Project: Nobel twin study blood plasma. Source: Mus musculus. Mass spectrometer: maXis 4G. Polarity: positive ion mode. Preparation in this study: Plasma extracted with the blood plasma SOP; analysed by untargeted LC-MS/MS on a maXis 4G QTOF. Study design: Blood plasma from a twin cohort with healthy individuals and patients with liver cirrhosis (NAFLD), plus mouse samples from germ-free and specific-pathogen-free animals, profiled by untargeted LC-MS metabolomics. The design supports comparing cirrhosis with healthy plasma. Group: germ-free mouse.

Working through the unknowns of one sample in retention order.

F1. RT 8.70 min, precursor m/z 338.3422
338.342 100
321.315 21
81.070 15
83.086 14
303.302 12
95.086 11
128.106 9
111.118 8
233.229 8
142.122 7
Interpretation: Likely the lipid FA 22:1 amide (C22H43NO, [M+H]+).

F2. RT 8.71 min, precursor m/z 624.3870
184.074 100 C5H15NO4P+
624.387 34 C30H59NO10P+ precursor
622.030 29
622.374 10
435.309 10
125.000 9 C2H6O4P+
86.096 5
185.078 4
Interpretation: Tentatively the lipid PC 22:1;O2 (C30H58NO10P, [M+H]+).

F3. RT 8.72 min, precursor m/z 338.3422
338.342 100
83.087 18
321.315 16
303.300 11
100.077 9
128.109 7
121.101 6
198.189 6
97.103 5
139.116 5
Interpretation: Best ion formula, uncertain: C22H44NO+.

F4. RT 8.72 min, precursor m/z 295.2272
277.217 100 C18H29O2+ (H2O lost)
151.113 47 C10H15O+
99.081 30 C6H11O+
278.223 29
121.102 28 C9H13+
179.144 26 C12H19O+
95.085 19
107.086 19 C8H11+
149.133 19 C11H17+
93.071 18 C7H9+
Interpretation: Tentatively the lipid FA 18:3;O (C18H30O3, [M+H]+).

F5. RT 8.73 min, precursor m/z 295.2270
277.217 100 C18H29O2+ (H2O lost)
151.114 29
278.220 20
81.035 12
81.071 9
95.049 9 C6H7O+
95.086 8 C7H11+
147.119 8
165.129 7 C11H17O+
249.223 7 C17H29O+ (CH2O2 lost)
Interpretation: Composition C18H31O3+; not identified further. This scan alone may not settle the call.

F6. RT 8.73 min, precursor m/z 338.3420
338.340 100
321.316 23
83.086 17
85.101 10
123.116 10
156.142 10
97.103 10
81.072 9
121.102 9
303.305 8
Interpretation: Losses from the precursor: H2O + NH3 to 303.305. Candidate ion formulas, none certain: C22H44NO+ 0.80. The first would be C22H43NO as [M+H]+. If C22H44NO+: peaks explained: 321.316 C22H41O+, 303.305 C22H39+, 121.102 C9H13+, 97.103 C7H13+, 85.101 C6H13+, 83.086 C6H11+. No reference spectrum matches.

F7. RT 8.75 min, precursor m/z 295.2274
277.217 100 C18H29O2+ (H2O lost)
151.112 32 C10H15O+
278.221 26
81.034 15 C5H5O+
81.071 14 C6H9+
147.118 8 C11H15+
231.213 8 C17H27+ (CH2O2 + H2O lost)
95.049 8 C6H7O+
93.072 8
153.093 7
Interpretation: Tentatively the lipid FA 18:3;O (C18H30O3, [M+H]+). This scan alone may not settle the call.

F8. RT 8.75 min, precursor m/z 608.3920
184.074 100 C5H15NO4P+
608.390 33 C30H59NO9P+ precursor
125.000 7 C2H6O4P+
605.455 7
185.077 7
606.460 4
Interpretation: Tentatively the lipid PC 22:1;O (C30H58NO9P, [M+H]+).

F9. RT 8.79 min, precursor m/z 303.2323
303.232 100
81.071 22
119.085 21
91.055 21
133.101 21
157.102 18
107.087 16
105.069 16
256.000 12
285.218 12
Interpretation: Low-mass fragments fit 157.102 C12H13+, 107.087 C8H11+, 91.055 C7H7+, 81.071 C6H9+. Commonly read as 91.055 (benzyl or tropylium), though other structures fit. No confident formula. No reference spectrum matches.

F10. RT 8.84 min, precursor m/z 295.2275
277.216 100 C18H29O2+ (H2O lost)
278.221 16
151.115 16
93.072 14
95.050 11 C6H7O+
109.101 9
107.087 9 C8H11+
95.086 8 C7H11+
133.102 8 C10H13+
163.149 7 C12H19+
Interpretation: Tentatively the lipid FA 18:3;O (C18H30O3, [M+H]+).

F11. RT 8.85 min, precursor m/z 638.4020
184.074 100 C5H15NO4P+
638.403 29 C31H61NO10P+ precursor
636.389 10
185.078 5
125.001 5 C2H6O4P+
Interpretation: Tentatively the lipid PC 23:1;O2 (C31H60NO10P, [M+H]+).

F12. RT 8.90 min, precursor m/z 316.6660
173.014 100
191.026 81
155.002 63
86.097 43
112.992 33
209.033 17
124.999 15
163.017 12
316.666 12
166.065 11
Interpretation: Low-mass fragments fit 86.097 C5H12N+. No confident formula. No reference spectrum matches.

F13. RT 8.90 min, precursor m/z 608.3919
184.074 100 C5H15NO4P+
608.392 26 C30H59NO9P+ precursor
606.380 10
125.000 9 C2H6O4P+
185.077 6
Interpretation: C30H59NO9P+; most likely C30H58NO9P as [M+H]+. No structure assigned. Class: Glycerophospholipids.

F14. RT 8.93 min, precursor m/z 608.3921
184.074 100 C5H15NO4P+
606.377 26
608.389 15 C30H59NO9P+ precursor
125.000 8 C2H6O4P+
185.077 4
86.097 4 C5H12N+
Interpretation: C30H59NO9P+; most likely C30H58NO9P as [M+H]+. No structure assigned. Class: Glycerophospholipids.

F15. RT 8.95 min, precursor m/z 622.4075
184.074 100 C5H15NO4P+
622.405 24 C31H61NO9P+ precursor
125.000 8 C2H6O4P+
437.329 6 C26H45O5+
Interpretation: C31H61NO9P+; most likely C31H60NO9P as [M+H]+. No structure assigned. Class: Glycerophospholipids.

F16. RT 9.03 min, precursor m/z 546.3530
546.353 100 C26H54NNaO7P+ precursor
146.983 31 C2H5NaO4P+
341.305 28
487.282 25 C23H45NaO7P+ (C3H9N lost)
184.075 16
86.097 11 C5H12N+
543.346 9
342.311 7
104.110 7
543.846 7
Interpretation: Tentatively the lipid LPC 18:0 (C26H54NO7P, [M+Na]+). This scan alone may not settle the call.

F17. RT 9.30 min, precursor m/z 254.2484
254.248 100 C16H32NO+ precursor
237.222 21 C16H29O+ (NH3 lost)
219.212 21 C16H27+ (H2O + NH3 lost)
83.087 16 C6H11+
97.102 12 C7H13+
135.118 11 C10H15+
114.092 8 C6H12NO+
111.080 8 C7H11O+
95.087 7 C7H11+
100.077 7 C5H10NO+
Interpretation: C16H32NO+; most likely C16H31NO as [M+H]+. No structure assigned.

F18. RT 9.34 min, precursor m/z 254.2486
254.248 100 C16H32NO+ precursor
237.222 19 C16H29O+ (NH3 lost)
219.212 15 C16H27+ (H2O + NH3 lost)
83.086 10 C6H11+
97.102 7 C7H13+
135.118 7 C10H15+
114.091 7 C6H12NO+
111.118 5 C8H15+
156.140 4 C9H18NO+ (C7H14 lost)
95.085 4 C7H11+
Interpretation: C16H32NO+; most likely C16H31NO as [M+H]+. No structure assigned.

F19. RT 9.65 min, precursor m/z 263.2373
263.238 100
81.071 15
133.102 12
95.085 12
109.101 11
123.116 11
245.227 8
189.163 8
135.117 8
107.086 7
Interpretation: Composition C18H31O+; not identified further.

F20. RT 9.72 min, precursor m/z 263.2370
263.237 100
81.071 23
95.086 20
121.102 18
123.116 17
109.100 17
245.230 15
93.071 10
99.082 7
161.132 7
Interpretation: Composition C18H31O+; not identified further.

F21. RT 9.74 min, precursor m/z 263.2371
263.237 100 C18H31O+ precursor
81.071 18 C6H9+
109.101 16 C8H13+
95.088 15
245.228 15 C18H29+ (H2O lost)
123.117 11 C9H15+
151.148 8 C11H19+
105.071 6 C8H9+
137.136 6
133.102 5 C10H13+
Interpretation: C18H31O+; most likely C18H30O as [M+H]+. No structure assigned. Class: Fatty Acyls. This scan alone may not settle the call.
Candidates for C18H30O [M+H]+, with the chance of each: octadeca-8,10,12-trien-2-one, CCCCCC=CC=CC=CCCCCCC(C)=O 8%; other 92%

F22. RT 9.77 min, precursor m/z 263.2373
263.238 100 C18H31O+ precursor
95.087 22 C7H11+
245.228 21 C18H29+ (H2O lost)
109.102 20 C8H13+
81.071 12 C6H9+
123.118 8 C9H15+
161.134 7 C12H17+
93.072 6
147.118 6 C11H15+
137.133 6 C10H17+
Interpretation: Composition C18H31O+; not identified further. Class: Fatty Acyls.

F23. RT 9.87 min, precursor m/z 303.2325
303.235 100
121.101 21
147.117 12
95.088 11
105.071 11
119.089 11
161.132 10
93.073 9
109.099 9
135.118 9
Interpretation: Composition C20H31O2+; not identified further.

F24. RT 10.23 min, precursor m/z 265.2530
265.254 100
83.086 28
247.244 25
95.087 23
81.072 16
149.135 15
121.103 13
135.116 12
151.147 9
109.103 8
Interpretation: Composition C18H33O+; not identified further. This scan alone may not settle the call.

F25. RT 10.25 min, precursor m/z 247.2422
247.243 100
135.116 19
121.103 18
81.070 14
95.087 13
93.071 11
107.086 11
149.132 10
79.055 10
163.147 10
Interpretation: Composition C18H31+; not identified further. This scan alone may not settle the call.

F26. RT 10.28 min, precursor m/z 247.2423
247.244 100 C18H31+ precursor
135.118 35 C10H15+
107.087 16 C8H11+
121.103 10 C9H13+
95.089 9
177.169 9
93.072 8
164.151 8
149.134 7 C11H17+ (C7H14 lost)
163.148 7
Interpretation: Composition C18H31+; not identified further. This scan alone may not settle the call.

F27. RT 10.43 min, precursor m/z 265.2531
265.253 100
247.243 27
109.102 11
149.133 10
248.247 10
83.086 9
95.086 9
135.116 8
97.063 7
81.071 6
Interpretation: Composition C18H33O+; not identified further.

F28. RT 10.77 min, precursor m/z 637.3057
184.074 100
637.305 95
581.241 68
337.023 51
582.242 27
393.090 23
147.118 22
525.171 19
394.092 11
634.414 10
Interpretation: Low-mass fragments fit 147.118 C11H15+. No confident formula. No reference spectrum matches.

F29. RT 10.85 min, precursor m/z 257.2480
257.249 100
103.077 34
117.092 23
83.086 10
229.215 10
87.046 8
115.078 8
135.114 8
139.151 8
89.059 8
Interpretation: C16H33O2+; most likely C16H32O2 as [M+H]+. No structure assigned.

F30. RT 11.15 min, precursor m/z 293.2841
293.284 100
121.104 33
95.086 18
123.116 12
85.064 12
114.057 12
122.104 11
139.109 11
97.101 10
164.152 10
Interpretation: Composition C20H37O+; not identified further. This scan alone may not settle the call.
